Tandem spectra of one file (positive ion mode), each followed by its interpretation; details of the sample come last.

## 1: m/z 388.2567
87.045 5.2 C4H7O2+
89.061 96.1 C4H9O2+ (piece *CCOCCO)
90.065 4.5
114.092 6.2
128.106 3.1
133.087 100.0 C6H13O3+ (piece *CCOCCOCCO)
134.090 6.5
177.113 35.4 C8H17O4+ (piece *CCOCCOCCOCCO)
195.123 3.0
205.092 3.4
219.158 3.0
221.139 3.9
239.149 3.3
371.230 15.1 C16H35O9+ (loss of NH3)
Assignment: [M+NH4]+ of C16H34O9, probably Octaethylene glycol, OCCOCCOCCOCCOCCOCCOCCOCCO. Retention time: 2.8 min.
Ranked candidates for C16H34O9 [M+NH4]+: Octaethylene glycol, OCCOCCOCCOCCOCCOCCOCCOCCO 0.88 | other 0.12

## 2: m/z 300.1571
85.041 11.2 C3H5N2O+
96.082 6.1 C6H10N+
113.035 2.7
113.108 19.3 C6H13N2+ (loss of C7H9NO5)
124.076 2.7
141.103 100.0 C7H13N2O+ (loss of C6H9NO4)
142.106 7.0
169.098 17.0 C8H13N2O2+ (loss of C5H9NO3)
211.109 41.8 C10H15N2O3+ (loss of C3H7NO2)
212.112 4.4
Assignment: Ion C13H22N3O5+, likely [M+H]+ of C13H21N3O5; structure open. Retention time: 2.4 min.

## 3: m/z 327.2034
87.045 5.0 C4H7O2+
89.061 100.0 C4H9O2+
90.064 3.8
95.052 3.5
99.046 9.0 C5H7O2+
105.033 5.2 C7H5O+
126.057 7.9
133.087 44.0 C6H13O3+ (loss of C8H18O5)
149.063 5.3
177.112 13.4 C8H17O4+ (loss of C6H14O4)
183.116 4.1
261.070 3.3
307.148 3.9
325.165 12.3
Assignment: Best ion formula, uncertain: C14H31O8+. A better scan would help confirm this. Retention time: 2.6 min.
Ranked candidates for C14H30O8 [M+H]+: heptaethylene glycol, OCCOCCOCCOCCOCCOCCOCCO 0.43 | other 0.57

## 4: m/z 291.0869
95.050 3.0
119.048 7.0 C8H7O+ (loss of C7H8O5)
123.044 57.2 C7H7O2+ (loss of C8H8O4)
139.040 100.0 C7H7O3+ (loss of C8H8O3)
140.042 6.3
143.051 4.2 C10H7O+ (loss of C5H8O5)
147.044 25.1 C9H7O2+ (loss of C6H8O4)
151.038 5.1 C8H7O3+ (loss of C7H8O3)
161.059 13.3 C10H9O2+ (loss of C5H6O4)
165.055 7.9 C9H9O3+ (loss of C6H6O3)
179.071 8.8 C10H11O3+ (loss of C5H4O3)
189.054 5.5 C11H9O3+ (loss of C4H6O3)
207.064 9.2 C11H11O4+ (loss of C4H4O2)
259.117 4.9
Assignment: [M+H]+ of C15H14O6, probably epicatechin, Oc1cc(O)c2c(c1)OC(c1ccc(O)c(O)c1)C(O)C2. Retention time: 1.4 min.
Ranked candidates for C15H14O6 [M+H]+: epicatechin, Oc1cc(O)c2c(c1)OC(c1ccc(O)c(O)c1)C(O)C2 0.83 | other 0.17

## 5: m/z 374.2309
84.047 10.6
86.098 15.3 C5H12N+
98.098 6.2 C6H12N+
102.057 6.0 C4H8NO2+
105.035 5.3 C7H5O+
130.049 8.0 C5H8NO3+
144.065 3.0
144.103 100.0 C7H14NO2+
145.106 7.4
148.061 9.6 C5H10NO4+
149.059 12.8 C9H9O2+
150.061 2.6
197.130 14.1 C10H17N2O2+ (loss of C7H15NO4)
Assignment: Best ion formula, uncertain: C17H32N3O6+. Retention time: 2.2 min.

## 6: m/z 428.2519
86.098 6.4 C5H12N+
98.098 6.9 C6H12N+
125.107 28.5 C7H13N2+
127.124 14.3 C7H15N2+
133.060 12.0 C4H9N2O3+
153.104 25.9 C8H13N2O+
155.119 57.5 C8H15N2O+
156.122 5.9
169.134 34.2 C9H17N2O+
170.136 7.1
181.098 44.4 C9H13N2O2+
183.113 100.0 C9H15N2O2+
184.117 8.7
197.129 6.0 C10H17N2O2+
Assignment: Ion C19H34N5O6+, likely [M+H]+ of C19H33N5O6; structure open. Class: Carboxylic acids and derivatives. A better scan would help confirm this. Retention time: 1.8 min.

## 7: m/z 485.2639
84.045 10.4 C4H6NO+
86.098 19.5 C5H12N+
132.103 75.0 C6H14NO2+
197.130 80.2 C10H17N2O2+
198.131 6.3
209.079 38.4
225.125 9.0 C11H17N2O3+
241.020 4.4 C7H5N4O6+
241.143 5.0
243.135 100.0 C11H19N2O4+
244.138 9.4
297.132 4.3
301.074 99.8
302.078 10.6
Assignment: Best ion formula, uncertain: C22H37N4O8+. A better scan would help confirm this. Retention time: 2.6 min.

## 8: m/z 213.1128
77.041 6.5
95.051 11.6 C6H7O+ (loss of C5H10O3)
103.056 8.7 C8H7+ (loss of C3H10O4)
105.035 100.0 C7H5O+ (loss of C4H12O3)
106.040 16.6
107.051 27.1 C7H7O+ (loss of C4H10O3)
123.045 15.9 C7H7O2+ (loss of C4H10O2)
135.082 11.7 C9H11O+ (loss of C2H6O3)
149.060 41.5 C9H9O2+ (loss of C2H8O2)
151.041 5.7 C8H7O3+ (loss of C3H10O)
152.050 10.6
167.072 69.5 C9H11O3+ (loss of C2H6O)
168.078 8.1
180.080 7.0
Assignment: Ion C11H17O4+, likely [M+H]+ of C11H16O4; structure open. Retention time: 2.5 min.
Ranked candidates for C11H16O4 [M+H]+: 4-(3-hydroxypropyl)-2,6-dimethoxyphenol, COc1cc(CCCO)cc(OC)c1O 0.11 | 2-[2-hydroxyethoxy(phenyl)methoxy]ethanol, OCCOC(OCCO)c1ccccc1 0.04 | other 0.85

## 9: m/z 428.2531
84.083 6.6 C5H10N+
86.098 8.8 C5H12N+
98.097 5.0 C6H12N+
112.114 3.6
127.124 11.8 C7H15N2+
133.062 7.0 C4H9N2O3+
155.119 64.6 C8H15N2O+
156.120 3.8
169.135 46.2 C9H17N2O+
170.138 4.2
183.114 100.0 C9H15N2O2+
184.116 11.1
197.128 6.7 C10H17N2O2+
246.143 4.6 C10H20N3O4+ (loss of C9H14N2O2)
Assignment: Ion C19H34N5O6+, likely [M+H]+ of C19H33N5O6; structure open. Class: Carboxylic acids and derivatives. A better scan would help confirm this. Retention time: 2.4 min.

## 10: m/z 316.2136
81.071 2.4
84.082 3.3
102.092 38.5 C5H12NO+
105.035 37.9 C7H5O+
106.037 2.8
115.040 5.4 C5H7O3+
123.117 11.9 C9H15+ (loss of C7H15NO5)
128.106 3.9
149.060 100.0 C9H9O2+ (loss of C7H21NO3)
150.064 10.3
316.215 8.7 precursor
Assignment: Ion C16H30NO5+, likely [M+H]+ of C16H29NO5; structure open. A better scan would help confirm this. Retention time: 2.3 min.
Ranked candidates for C16H29NO5 [M+H]+: COC(=O)CCC(=O)OCCN1C(C)(C)CC(O)CC1(C)C 0.09 | CC1(C)CC(OC(=O)CCCC(=O)O)CC(C)(C)N1CCO (in silico) 0.03 | other 0.88

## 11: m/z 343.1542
105.034 100.0 C7H5O+
106.039 9.6
139.039 3.8
142.085 2.9
163.075 86.7 C10H11O2+ (loss of C10H12O3)
164.078 7.1
166.122 9.2
184.133 11.2
202.142 2.7
Assignment: [M+H]+ of C20H22O5; best candidate, uncertain: Di(propylene glycol) dibenzoate, CC(COCC(C)OC(=O)c1ccccc1)OC(=O)c1ccccc1. Retention time: 1.6 min.
Ranked candidates for C20H22O5 [M+H]+: Di(propylene glycol) dibenzoate, CC(COCC(C)OC(=O)c1ccccc1)OC(=O)c1ccccc1 0.60 | 2-(2-benzoyloxypropoxy)propyl benzoate, CC(COC(=O)c1ccccc1)OCC(C)OC(=O)c1ccccc1 0.11 | 3-(3-benzoyloxypropoxy)propyl benzoate, O=C(OCCCOCCCOC(=O)c1ccccc1)c1ccccc1 0.10 | 2-(1-benzoyloxypropan-2-yloxy)propyl benzoate, CC(COC(=O)c1ccccc1)OC(C)COC(=O)c1ccccc1 0.09 | other 0.10

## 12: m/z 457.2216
136.076 46.1 C8H10NO+
188.093 13.7 C8H14NO4+
210.114 16.0 C11H16NO3+
212.128 17.4 C11H18NO3+
214.088 24.6 C13H12NO2+
262.108 17.7 C14H16NO4+ (loss of C7H17NO5)
280.120 55.6 C14H18NO5+ (loss of C7H15NO4)
283.166 21.8 C14H23N2O4+ (loss of C7H10O5)
311.161 21.2 C15H23N2O5+ (loss of C6H10O4)
373.178 100.0 C20H25N2O5+ (loss of CH8O4)
374.184 17.4
403.189 22.7 C21H27N2O6+ (loss of 3 H2O)
421.199 56.2 C21H29N2O7+ (loss of 2 H2O)
422.204 14.7
Assignment: Ion C21H33N2O9+, likely [M+H]+ of C21H32N2O9; structure open. A better scan would help confirm this. Retention time: 2.2 min.

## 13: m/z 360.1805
86.098 15.1 C5H12N+
102.057 15.3 C4H8NO2+
105.035 45.7 C7H5O+
128.107 100.0 C7H14NO+
130.052 10.8 C5H8NO3+
163.076 82.5 C10H11O2+ (loss of C10H15NO3)
164.082 6.9
167.072 32.4 C9H11O3+ (loss of C11H15NO2)
170.045 5.7 C7H8NO4+ (loss of C13H18O)
181.054 6.1
187.069 7.2
191.074 7.5
208.100 10.2 C11H14NO3+ (loss of C9H12O2)
215.140 10.0
Assignment: Best ion formula, uncertain: C20H26NO5+. A better scan would help confirm this. Retention time: 2.5 min.
Ranked candidates for C20H22O5 [M+NH4]+: Di(propylene glycol) dibenzoate, CC(COCC(C)OC(=O)c1ccccc1)OC(=O)c1ccccc1 0.08 | 2-(2-benzoyloxypropoxy)propyl benzoate, CC(COC(=O)c1ccccc1)OCC(C)OC(=O)c1ccccc1 0.03 | other 0.89

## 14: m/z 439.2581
139.039 3.4
152.071 100.0 C8H10NO2+
153.075 10.3
154.087 8.4 C8H12NO2+
194.119 3.2
237.161 41.3 C13H21N2O2+
238.163 7.2
255.134 3.9
265.156 48.3 C14H21N2O3+ (loss of C7H14N2O3)
266.161 6.9
267.170 3.5
293.150 5.1 C15H21N2O4+ (loss of C6H14N2O2)
368.219 5.2 C18H30N3O5+ (loss of C3H5NO)
439.258 23.7 precursor
Assignment: Best ion formula, uncertain: C21H35N4O6+. This ion alone may not settle the call. Retention time: 2.9 min.

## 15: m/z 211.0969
77.039 6.6 C6H5+ phenyl
84.960 3.0
95.050 11.7 C6H7O+ (loss of C5H8O3)
105.034 100.0 C7H5O+ benzoyl
106.037 3.2
119.048 3.3
149.060 64.5 C9H9O2+ (piece *CCOC(=O)c1ccccc1)
150.061 7.3
Assignment: [M+H]+ of C11H14O4, probably 2-(2-Hydroxyethoxy)ethyl benzoate, O=C(OCCOCCO)c1ccccc1. Retention time: 1.5 min.
Ranked candidates for C11H14O4 [M+H]+: 2-(2-Hydroxyethoxy)ethyl benzoate, O=C(OCCOCCO)c1ccccc1 0.75 | other 0.25

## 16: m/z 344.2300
89.061 100.0 C4H9O2+ (piece *CCOCCO)
90.065 5.2
105.034 27.0 C7H5O+
106.038 4.0
133.087 95.1 C6H13O3+ (piece *CCOCCOCCO)
134.091 4.1
153.055 3.5
163.076 29.2 C10H11O2+ (loss of C4H23NO6)
177.114 21.1 C8H17O4+ (piece *CCOCCOCCOCCO)
185.082 5.3 C9H13O4+ (loss of C5H21NO4)
186.147 8.2
239.148 3.8
283.177 4.8 C12H27O7+ (piece *OCCOCCOCCOCCOCCOCCO)
327.203 13.7 C14H31O8+ (loss of NH3)
Assignment: [M+NH4]+ of C14H30O8, probably heptaethylene glycol, OCCOCCOCCOCCOCCOCCOCCO. A better scan would help confirm this. Retention time: 2.6 min.
Ranked candidates for C14H30O8 [M+NH4]+: heptaethylene glycol, OCCOCCOCCOCCOCCOCCOCCO 0.71 | other 0.29

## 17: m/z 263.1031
91.055 100.0 C7H7+ (loss of C6H8N2O4)
92.058 5.7
120.082 24.1 C8H10N+ (loss of C5H5NO4)
130.066 29.0 C9H8N+ (loss of C4H7NO4)
147.091 13.4 C9H11N2+ (loss of C4H4O4)
157.077 11.8 C10H9N2+ (loss of C3H6O4)
158.063 7.0
159.079 5.7 C11H11O+ (loss of C2H4N2O3)
161.097 6.7 C11H13O+ (loss of C2H2N2O3)
175.087 79.8 C10H11N2O+ (loss of C3H4O3)
176.090 5.6
203.083 21.3 C11H11N2O2+ (loss of C2H4O2)
217.043 5.4
245.094 14.9 C13H13N2O3+ (loss of H2O)
Assignment: Tentatively O=C(O)CC1NC(=O)C(Cc2ccccc2)NC1=O or a related isomer (C13H14N2O4, [M+H]+). Class: Carboxylic acids and derivatives. A better scan would help confirm this. Retention time: 1.9 min.
Ranked candidates for C13H14N2O4 [M+H]+: O=C(O)CC1NC(=O)C(Cc2ccccc2)NC1=O 0.65 | 6-amino-3-benzyl-1,4-oxazocane-2,5,8-trione, NC1CC(=O)OC(=O)C(Cc2ccccc2)NC1=O 0.03 | other 0.32

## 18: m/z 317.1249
105.034 36.6 C7H5O+
149.061 100.0 C9H9O2+ (loss of C5H12O6)
150.064 11.8
152.047 3.6
153.056 3.5
166.062 3.2
167.071 8.2 C9H11O3+ (loss of C5H10O5)
178.064 9.1
179.034 3.8
182.058 16.6
194.058 18.6
195.064 3.3
197.082 14.2 C10H13O4+ (loss of C4H8O4)
209.082 5.9 C11H13O4+ (loss of C3H8O4)
Assignment: Ion C14H21O8+, likely [M+H]+ of C14H20O8; structure open. A better scan would help confirm this. Retention time: 2.5 min.

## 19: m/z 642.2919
164.108 12.1 C10H14NO+
196.135 18.9 C11H18NO2+
205.098 15.4 C11H13N2O2+
230.140 15.1 C11H20NO4+
318.183 20.2 C17H24N3O3+
396.194 100.0
397.198 25.1
426.205 30.6
427.208 9.3
444.215 31.3
445.220 10.1
462.228 22.9
606.271 18.7 C29H40N3O11+ (loss of 2 H2O)
624.281 9.7 C29H42N3O12+ (loss of H2O)
Assignment: Best ion formula, uncertain: C29H44N3O13+. Retention time: 2.9 min.

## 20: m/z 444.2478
72.083 6.1
86.098 15.3 C5H12N+
114.092 41.7 C6H12NO+
125.108 5.6 C7H13N2+
133.062 14.5 C4H9N2O3+
143.118 35.1 C7H15N2O+
153.102 10.8 C8H13N2O+
171.114 63.6 C8H15N2O2+
172.116 8.5
181.098 24.9 C9H13N2O2+
185.128 8.4 C9H17N2O2+
199.109 100.0 C9H15N2O3+
200.112 10.7
233.078 13.3 C8H13N2O6+
Assignment: Ion C19H34N5O7+, likely [M+H]+ of C19H33N5O7; structure open. Retention time: 2.1 min.

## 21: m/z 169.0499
68.998 10.3 C3HO2+ (loss of C5H8O2)
81.035 3.0
84.961 6.3
95.053 2.8
96.020 2.7
97.027 3.0
111.008 100.0 C5H3O3+ (loss of C3H6O)
112.012 9.3
124.016 6.6
126.032 25.0
127.036 2.5
141.055 33.7 C7H9O3+ (loss of CO)
153.018 2.9
154.025 2.7
Assignment: [M+H]+ of C8H8O4; best candidate, uncertain: 2,6-Dimethoxyquinone, COC1=CC(=O)C=C(OC)C1=O. Retention time: 1.8 min.
Ranked candidates for C8H8O4 [M+H]+: 2,6-Dimethoxyquinone, COC1=CC(=O)C=C(OC)C1=O 0.60 | 2,5-Dimethoxy-1,4-benzoquinone, COC1=CC(=O)C(OC)=CC1=O 0.14 | 4,5-dimethoxycyclohexa-3,5-diene-1,2-dione, COC1=CC(=O)C(=O)C=C1OC 0.05 | 3,5-dimethoxycyclohexa-3,5-diene-1,2-dione, COC1=CC(=O)C(=O)C(OC)=C1 0.04 | other 0.17

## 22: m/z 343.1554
105.034 91.7 C7H5O+
106.039 3.7
125.061 3.0
153.055 4.6 C8H9O3+ (loss of C12H14O2)
154.065 3.5
163.076 100.0 C10H11O2+ (loss of C10H12O3)
164.079 8.3
185.081 10.6 C9H13O4+ (loss of C11H10O)
193.052 2.5
199.028 3.7
217.039 3.4
235.047 5.1
Assignment: [M+H]+ of C20H22O5; best candidate, uncertain: Di(propylene glycol) dibenzoate, CC(COCC(C)OC(=O)c1ccccc1)OC(=O)c1ccccc1. Retention time: 2.1 min.
Ranked candidates for C20H22O5 [M+H]+: Di(propylene glycol) dibenzoate, CC(COCC(C)OC(=O)c1ccccc1)OC(=O)c1ccccc1 0.60 | 2-(2-benzoyloxypropoxy)propyl benzoate, CC(COC(=O)c1ccccc1)OCC(C)OC(=O)c1ccccc1 0.11 | 3-(3-benzoyloxypropoxy)propyl benzoate, O=C(OCCCOCCCOC(=O)c1ccccc1)c1ccccc1 0.10 | 2-(1-benzoyloxypropan-2-yloxy)propyl benzoate, CC(COC(=O)c1ccccc1)OC(C)COC(=O)c1ccccc1 0.09 | other 0.10

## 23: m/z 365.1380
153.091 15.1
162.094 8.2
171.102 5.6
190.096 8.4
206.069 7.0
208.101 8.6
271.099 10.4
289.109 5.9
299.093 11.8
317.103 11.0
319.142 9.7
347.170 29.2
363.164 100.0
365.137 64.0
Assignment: Composition C20H22NaO5+; not identified further. This ion alone may not settle the call. Retention time: 2.6 min.

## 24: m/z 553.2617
150.092 14.8 C9H12NO+
229.155 28.4 C11H21N2O3+
230.140 33.2 C11H20NO4+
307.165 100.0
308.168 19.1
309.181 82.5 C16H25N2O4+
337.175 13.8
339.193 19.4
355.186 29.0 C17H27N2O6+ (loss of C6H14O7)
357.203 15.8
373.199 31.4 C17H29N2O7+ (loss of C6H12O6)
375.214 14.3
392.196 19.8
517.242 34.4 C23H37N2O11+ (loss of 2 H2O)
Assignment: Best ion formula, uncertain: C23H41N2O13+. Retention time: 1.5 min.

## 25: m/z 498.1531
125.060 4.9 C7H9O2+
153.055 20.5 C8H9O3+
154.063 8.0
170.059 6.3
185.082 100.0 C9H13O4+
186.085 9.5
194.058 7.2
197.082 7.5 C10H13O4+
209.082 8.0 C11H13O4+
227.093 11.5
263.095 4.2
281.106 5.1
351.106 3.6
403.093 6.0
Assignment: Best ion formula, uncertain: C19H29N3NaO9S+. This ion alone may not settle the call. Retention time: 2.5 min.

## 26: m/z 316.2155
85.067 2.4
86.097 8.1 C5H12N+
99.045 2.5
105.034 40.3 C7H5O+
106.037 3.7
115.039 4.8 C5H7O3+
149.060 100.0 C9H9O2+ (loss of C7H21NO3)
150.064 9.8
159.066 9.5 C7H11O4+ (loss of C9H19NO)
176.093 4.2 C7H14NO4+ (loss of C9H16O)
216.124 24.9 C10H18NO4+ (loss of C6H12O)
316.212 6.1 precursor
Assignment: Best ion formula, uncertain: C16H30NO5+. A better scan would help confirm this. Retention time: 1.5 min.
Ranked candidates for C16H29NO5 [M+H]+: COC(=O)CCC(=O)OCCN1C(C)(C)CC(O)CC1(C)C 0.26 | C=C(CC(=O)OC)OOCCN1C(C)(C)CC(O)CC1(C)C 0.05 | COC(=O)CCC(=O)OCCN1C(C)(C)CCC(O)C1(C)C 0.03 | other 0.66

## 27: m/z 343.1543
84.080 6.4
95.051 3.9
98.062 3.5
105.035 87.7 C7H5O+
106.037 4.5
125.059 4.4 C7H9O2+
153.055 21.2 C8H9O3+ (loss of C12H14O2)
154.063 13.5
163.077 100.0 C10H11O2+ (loss of C10H12O3)
164.078 7.8
169.172 3.7
181.050 5.6 C9H9O4+ (loss of C11H14O)
185.082 44.9 C9H13O4+ (loss of C11H10O)
197.165 4.2
Assignment: Likely Di(propylene glycol) dibenzoate, CC(COCC(C)OC(=O)c1ccccc1)OC(=O)c1ccccc1 or a close isomer (C20H22O5, [M+H]+). Retention time: 2.5 min.
Ranked candidates for C20H22O5 [M+H]+: Di(propylene glycol) dibenzoate, CC(COCC(C)OC(=O)c1ccccc1)OC(=O)c1ccccc1 0.41 | 2-(2-benzoyloxypropoxy)propyl benzoate, CC(COC(=O)c1ccccc1)OCC(C)OC(=O)c1ccccc1 0.19 | 3-(3-benzoyloxypropoxy)propyl benzoate, O=C(OCCCOCCCOC(=O)c1ccccc1)c1ccccc1 0.09 | 2-(1-benzoyloxypropan-2-yloxy)propyl benzoate, CC(COC(=O)c1ccccc1)OC(C)COC(=O)c1ccccc1 0.07 | other 0.24

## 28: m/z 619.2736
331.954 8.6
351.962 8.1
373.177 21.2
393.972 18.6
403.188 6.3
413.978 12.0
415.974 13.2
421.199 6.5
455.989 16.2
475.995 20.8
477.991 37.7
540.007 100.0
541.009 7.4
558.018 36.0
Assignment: Best ion formula, uncertain: C27H43N2O14+. A better scan would help confirm this. Some main peaks are unassigned, so the spectrum may be mixed. Retention time: 1.6 min.

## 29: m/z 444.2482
86.098 16.7 C5H12N+
114.092 35.7 C6H12NO+
125.108 7.3 C7H13N2+
133.062 19.6 C4H9N2O3+
143.119 38.8 C7H15N2O+
153.103 10.6 C8H13N2O+
171.114 63.2 C8H15N2O2+
172.117 6.9
181.098 18.1 C9H13N2O2+
185.130 10.6 C9H17N2O2+
199.109 100.0 C9H15N2O3+
200.112 10.5
246.146 5.8 C10H20N3O4+ (loss of C9H14N2O3)
284.198 4.9 C14H26N3O3+ (loss of C5H8N2O4)
Assignment: Ion C19H34N5O7+, likely [M+H]+ of C19H33N5O7; structure open. A better scan would help confirm this. Retention time: 2.6 min.

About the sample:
Sample origin: Homo sapiens
MS platform: maXis
Study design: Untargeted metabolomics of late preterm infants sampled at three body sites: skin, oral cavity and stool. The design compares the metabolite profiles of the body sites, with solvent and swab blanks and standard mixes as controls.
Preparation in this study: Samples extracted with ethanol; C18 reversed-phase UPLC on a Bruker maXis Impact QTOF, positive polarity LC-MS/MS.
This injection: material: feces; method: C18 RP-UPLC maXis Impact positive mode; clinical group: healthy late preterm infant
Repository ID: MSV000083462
